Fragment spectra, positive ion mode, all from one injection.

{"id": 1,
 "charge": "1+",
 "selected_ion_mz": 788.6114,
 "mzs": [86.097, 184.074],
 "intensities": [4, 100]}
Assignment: Ion formula probably C44H85NO8P+. The selected precursor is its M+2 isotope peak. (p = 0.59). Elutes at 982 s. Collision energy 27.5.

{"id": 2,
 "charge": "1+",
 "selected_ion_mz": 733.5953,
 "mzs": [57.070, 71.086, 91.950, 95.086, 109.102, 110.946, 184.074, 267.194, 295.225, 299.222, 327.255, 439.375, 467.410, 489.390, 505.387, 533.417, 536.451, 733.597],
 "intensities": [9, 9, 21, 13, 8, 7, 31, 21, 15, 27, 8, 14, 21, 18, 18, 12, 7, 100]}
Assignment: Fragments with one fitting formula: 109.102 C8H13+, 95.086 C7H11+, 71.086 C5H11+, 57.070 C4H9+. Elutes at 956 s. Collision energy 27.5.

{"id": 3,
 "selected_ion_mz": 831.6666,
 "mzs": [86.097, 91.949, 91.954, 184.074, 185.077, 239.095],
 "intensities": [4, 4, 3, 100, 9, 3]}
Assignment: Probably PC 39:1, C47H92NO8P, as [M+H]+. The selected precursor is its M+1 isotope peak. (p = 0.80). Elutes at 968 s. Collision energy 27.5.

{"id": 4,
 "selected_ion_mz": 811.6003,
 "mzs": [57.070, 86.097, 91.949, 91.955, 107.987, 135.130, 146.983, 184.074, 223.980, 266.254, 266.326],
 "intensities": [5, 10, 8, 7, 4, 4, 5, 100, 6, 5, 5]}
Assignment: Probably PC 38:4, C46H84NO8P, as [M+H]+. The selected precursor is its M+1 isotope peak. (p = 0.86). Elutes at 983 s. Collision energy 27.5.

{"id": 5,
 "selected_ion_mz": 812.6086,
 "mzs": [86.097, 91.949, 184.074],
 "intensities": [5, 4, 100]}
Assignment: Probably PC 38:4, C46H84NO8P, as [M+H]+. The selected precursor is its M+2 isotope peak. (p = 0.72). Elutes at 982 s. Collision energy 27.5.

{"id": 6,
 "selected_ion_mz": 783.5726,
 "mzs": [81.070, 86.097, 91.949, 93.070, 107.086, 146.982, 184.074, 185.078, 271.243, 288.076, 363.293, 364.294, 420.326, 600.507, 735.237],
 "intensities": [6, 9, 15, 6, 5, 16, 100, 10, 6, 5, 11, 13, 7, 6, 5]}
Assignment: Probably PC 36:4, C44H80NO8P, as [M+H]+. The selected precursor is its M+1 isotope peak. (p = 0.75) The spectrum may be mixed. Elutes at 957 s. Collision energy 27.5.

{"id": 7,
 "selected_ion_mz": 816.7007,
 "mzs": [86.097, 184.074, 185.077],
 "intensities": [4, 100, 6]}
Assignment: Probably SM 42:1;O2, C47H95N2O6P, as [M+H]+. The selected precursor is its M+1 isotope peak. (p = 0.82) The spectrum may be mixed. Elutes at 977 s. Collision energy 27.5.

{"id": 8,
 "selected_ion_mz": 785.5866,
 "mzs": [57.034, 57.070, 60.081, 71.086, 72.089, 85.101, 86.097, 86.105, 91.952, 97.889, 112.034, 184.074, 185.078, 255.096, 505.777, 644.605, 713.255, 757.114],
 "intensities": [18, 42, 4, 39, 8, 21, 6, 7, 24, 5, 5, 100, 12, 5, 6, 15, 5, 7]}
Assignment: Fragments with one fitting formula: 86.097 C5H12N+, 85.101 C6H13+, 71.086 C5H11+, 57.070 C4H9+, 57.034 C3H5O+. The spectrum may be mixed. Elutes at 980 s. Collision energy 27.5.

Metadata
Source: Mus musculus
Instrument: Thermo Q Exactive Orbitrap
Material: blood plasma
Medium: linoleic acid-enriched diet
Treatment: vehicle
This injection: sample source: Plasma; chromatography: Reversed phase; Thermo Acclaim C30 (150 x 2.1mm,3um)
Study: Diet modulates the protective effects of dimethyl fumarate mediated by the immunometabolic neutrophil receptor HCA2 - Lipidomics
